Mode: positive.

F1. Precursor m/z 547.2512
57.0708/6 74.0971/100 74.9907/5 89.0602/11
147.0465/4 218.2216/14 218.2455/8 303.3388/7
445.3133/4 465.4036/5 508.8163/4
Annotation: Low-mass fragments fit 89.0602 C4H9O2+, 74.0971 C4H12N+. RT 427 s.

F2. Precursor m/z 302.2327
69.0705/9 [C5H9+] 72.0448/7 [C3H6NO+] 74.0971/5 [C4H12N+] 128.1071/74 [C7H14NO+]
156.1020/100 [C8H14NO2+] 174.1124/15 [C8H16NO3+]
Annotation: C16H32NO4+; most likely C16H31NO4 as [M+H]+. No structure assigned. (p = 0.72). RT 428 s.

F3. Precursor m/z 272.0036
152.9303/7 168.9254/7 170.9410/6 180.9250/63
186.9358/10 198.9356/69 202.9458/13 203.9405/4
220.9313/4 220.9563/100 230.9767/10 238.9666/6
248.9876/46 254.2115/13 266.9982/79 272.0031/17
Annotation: Likely inorganic or metal-containing ion. (p = 0.65). RT 428 s.

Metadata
Instrument: Q Exactive HF
Preparation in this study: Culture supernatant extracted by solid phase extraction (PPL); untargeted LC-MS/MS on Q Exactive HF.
Sample: run type: medium control; extract: solid phase extraction (PPL)
Title: Iron Oxidizing Bacteria Exo-Metabolomics
Keywords: Non-targeted Metabolomics, Iron Oxidizing Bacteria, Exo-Metabolome
